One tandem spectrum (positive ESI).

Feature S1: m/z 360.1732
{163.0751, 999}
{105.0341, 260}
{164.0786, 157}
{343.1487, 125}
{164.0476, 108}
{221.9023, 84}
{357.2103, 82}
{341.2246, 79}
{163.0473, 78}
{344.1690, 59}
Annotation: Losses from the precursor: NH3 to 343.1487. Ranked ion formulas (unconfirmed): C15H26N3O7+ (69% of fragment height); C13H27N3NaO7+ (69% of fragment height). tR 254 s.

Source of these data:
Instrument: maXis
Study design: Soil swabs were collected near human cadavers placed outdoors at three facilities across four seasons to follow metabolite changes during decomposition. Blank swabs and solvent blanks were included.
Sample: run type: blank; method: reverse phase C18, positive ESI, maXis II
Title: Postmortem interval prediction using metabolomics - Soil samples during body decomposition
